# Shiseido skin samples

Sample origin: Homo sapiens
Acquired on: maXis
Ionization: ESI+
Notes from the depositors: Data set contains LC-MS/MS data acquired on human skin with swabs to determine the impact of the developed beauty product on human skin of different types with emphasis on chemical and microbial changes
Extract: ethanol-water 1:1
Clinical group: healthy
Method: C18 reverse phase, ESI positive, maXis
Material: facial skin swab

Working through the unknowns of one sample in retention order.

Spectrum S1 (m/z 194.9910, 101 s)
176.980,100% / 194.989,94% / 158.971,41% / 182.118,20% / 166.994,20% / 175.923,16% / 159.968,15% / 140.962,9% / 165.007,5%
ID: The ion is C6H4NaO6+. A better scan would help confirm this.
Fragment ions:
- 166.994: C5H4NaO5+ (CO lost)
- 194.989: precursor
Structure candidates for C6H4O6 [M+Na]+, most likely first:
- Tetrahydroxyquinone, O=C1C(O)=C(O)C(=O)C(O)=C1O, p=13%
- 3,5-dihydroxy-4-oxo-4H-pyran-2-carboxylic acid, O=C(O)c1occ(O)c(=O)c1O, p=8%
- other, p=79%

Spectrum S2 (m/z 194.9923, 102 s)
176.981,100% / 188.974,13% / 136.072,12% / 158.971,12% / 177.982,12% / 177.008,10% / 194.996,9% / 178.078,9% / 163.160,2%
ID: Likely formula C6H4O6 ([M+Na]+, ion C6H4NaO6+). A better scan would help confirm this.
Structure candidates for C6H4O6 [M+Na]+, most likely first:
- Tetrahydroxyquinone, O=C1C(O)=C(O)C(=O)C(O)=C1O, p=20%
- 3,5-dihydroxy-4-oxo-4H-pyran-2-carboxylic acid, O=C(O)c1occ(O)c(=O)c1O, p=9%
- 4-hydroxyfuran-2,3-dicarboxylic acid, O=C(O)c1occ(O)c1C(=O)O, p=6%
- 3-hydroxyfuran-2,4-dicarboxylic acid, O=C(O)c1coc(C(=O)O)c1O (in silico), p=3%
- other, p=62%

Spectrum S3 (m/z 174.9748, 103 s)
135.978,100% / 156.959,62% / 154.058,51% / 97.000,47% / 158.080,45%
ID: Likely inorganic or metal-containing ion. A better scan would help confirm this.

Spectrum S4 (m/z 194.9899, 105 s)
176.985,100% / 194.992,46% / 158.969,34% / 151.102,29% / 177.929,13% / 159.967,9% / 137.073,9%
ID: The ion is C6H4NaO6+. A better scan would help confirm this.

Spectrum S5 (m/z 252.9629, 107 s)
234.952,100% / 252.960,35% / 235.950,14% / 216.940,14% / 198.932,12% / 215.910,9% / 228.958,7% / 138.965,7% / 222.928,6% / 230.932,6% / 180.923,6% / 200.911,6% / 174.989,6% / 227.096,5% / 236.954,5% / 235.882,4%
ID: Likely inorganic or metal-containing ion.

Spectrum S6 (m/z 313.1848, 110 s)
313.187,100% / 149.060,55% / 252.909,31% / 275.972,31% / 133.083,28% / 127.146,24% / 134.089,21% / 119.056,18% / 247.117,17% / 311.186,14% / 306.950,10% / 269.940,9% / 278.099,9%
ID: Tentative composition C13H29O8+. A better scan would help confirm this.

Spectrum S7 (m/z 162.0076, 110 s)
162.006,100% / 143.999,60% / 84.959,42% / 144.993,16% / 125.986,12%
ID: Likely inorganic or metal-containing ion.

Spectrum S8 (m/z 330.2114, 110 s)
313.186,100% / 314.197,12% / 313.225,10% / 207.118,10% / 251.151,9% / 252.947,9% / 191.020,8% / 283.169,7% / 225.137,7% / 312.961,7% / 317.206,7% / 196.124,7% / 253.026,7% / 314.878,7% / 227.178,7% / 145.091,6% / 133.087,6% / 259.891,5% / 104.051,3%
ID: Tentative composition C13H32NO8+. Another ion of the same compound would help confirm this.
Fragment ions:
- 133.087: C6H13O3+
- 251.151: C11H23O6+ (C2H9NO2 lost)
- 313.186: C13H29O8+ (NH3 lost)

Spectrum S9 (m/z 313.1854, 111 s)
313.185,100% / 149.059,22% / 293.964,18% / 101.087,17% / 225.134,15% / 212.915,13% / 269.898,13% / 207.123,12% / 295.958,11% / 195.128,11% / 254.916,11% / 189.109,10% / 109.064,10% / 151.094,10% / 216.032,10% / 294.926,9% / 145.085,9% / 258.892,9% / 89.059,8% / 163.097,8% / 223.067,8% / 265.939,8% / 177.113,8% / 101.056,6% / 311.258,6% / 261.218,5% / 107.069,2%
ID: The ion is C13H29O8+. A better scan would help confirm this.

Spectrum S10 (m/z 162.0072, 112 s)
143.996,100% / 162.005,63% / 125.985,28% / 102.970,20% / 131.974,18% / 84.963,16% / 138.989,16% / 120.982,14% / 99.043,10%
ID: Likely inorganic or metal-containing ion.

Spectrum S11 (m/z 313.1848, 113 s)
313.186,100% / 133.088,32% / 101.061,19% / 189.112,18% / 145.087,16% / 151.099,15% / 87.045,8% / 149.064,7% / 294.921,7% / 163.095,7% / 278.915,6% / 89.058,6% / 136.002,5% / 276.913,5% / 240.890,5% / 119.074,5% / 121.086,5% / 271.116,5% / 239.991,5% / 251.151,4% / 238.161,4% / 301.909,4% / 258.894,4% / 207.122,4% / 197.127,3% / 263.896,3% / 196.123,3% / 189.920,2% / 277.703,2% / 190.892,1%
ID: Likely formula C13H28O8 ([M+H]+, ion C13H29O8+). Class: Glycerolipids. A better scan would help confirm this.
Fragment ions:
- 87.045: C4H7O2+
- 89.058: C4H9O2+
- 101.061: C5H9O2+
- 121.086: C5H13O3+
- 133.088: C6H13O3+
- 145.087: C7H13O3+
- 163.095: C7H15O4+
- 207.122: C9H19O5+
- 251.151: C11H23O6+ (C2H6O2 lost)
- 313.186: precursor
Structure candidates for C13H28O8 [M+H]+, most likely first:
- OCCOCCOCCOCC(O)COCCOCCO (in silico), p=9%
- pentaerythritol ethoxylate (3/4 EO/OH), OCCOCC(COCCO)(COCCO)COCCO, p=5%
- OCCOCCOCCOCCOCC(O)COCCO (in silico), p=3%
- other, p=83%

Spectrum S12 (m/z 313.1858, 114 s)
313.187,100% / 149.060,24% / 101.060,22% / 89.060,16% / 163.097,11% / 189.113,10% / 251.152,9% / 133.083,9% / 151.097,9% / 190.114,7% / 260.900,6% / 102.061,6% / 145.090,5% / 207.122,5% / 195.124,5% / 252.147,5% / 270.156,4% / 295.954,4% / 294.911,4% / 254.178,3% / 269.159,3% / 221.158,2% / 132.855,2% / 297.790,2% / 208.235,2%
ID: Tentative composition C13H29O8+.
Fragment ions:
- 89.060: C4H9O2+
- 101.060: C5H9O2+
- 149.060: C9H9O2+
- 151.097: C6H15O4+
- 163.097: C7H15O4+
- 195.124: C8H19O5+
- 207.122: C9H19O5+
- 251.152: C11H23O6+ (C2H6O2 lost)
- 269.159: C11H25O7+ (C2H4O lost)
- 313.187: precursor
Structure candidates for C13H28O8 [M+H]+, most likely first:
- pentaerythritol ethoxylate (3/4 EO/OH), OCCOCC(COCCO)(COCCO)COCCO, p=34%
- OCCOCCOCCOCC(CO)OCCOCCO, p=6%
- other, p=60%

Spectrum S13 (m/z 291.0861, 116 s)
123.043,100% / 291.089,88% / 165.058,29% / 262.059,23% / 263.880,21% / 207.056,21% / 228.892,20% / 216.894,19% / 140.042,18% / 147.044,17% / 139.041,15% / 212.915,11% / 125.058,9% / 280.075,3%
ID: [M+H]+ of C15H14O6; a weak lead is epicatechin, Oc1cc(O)c2c(c1)OC(c1ccc(O)c(O)c1)C(O)C2 or something close to it.

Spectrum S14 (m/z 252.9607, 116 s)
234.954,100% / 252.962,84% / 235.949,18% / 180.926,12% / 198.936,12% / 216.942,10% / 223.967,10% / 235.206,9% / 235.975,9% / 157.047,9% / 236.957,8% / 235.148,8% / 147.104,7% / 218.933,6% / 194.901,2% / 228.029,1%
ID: Likely inorganic or metal-containing ion. A better scan would help confirm this.

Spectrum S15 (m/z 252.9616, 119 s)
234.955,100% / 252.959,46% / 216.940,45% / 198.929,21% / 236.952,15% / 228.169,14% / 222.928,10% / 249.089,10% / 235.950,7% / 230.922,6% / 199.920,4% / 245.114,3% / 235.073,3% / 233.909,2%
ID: Likely inorganic or metal-containing ion.

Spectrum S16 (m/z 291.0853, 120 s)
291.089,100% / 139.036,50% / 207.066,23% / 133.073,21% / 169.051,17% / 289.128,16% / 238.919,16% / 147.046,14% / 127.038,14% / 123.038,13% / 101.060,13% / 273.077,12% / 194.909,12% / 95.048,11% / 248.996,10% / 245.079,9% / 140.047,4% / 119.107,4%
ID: Tentative composition C15H15O6+.
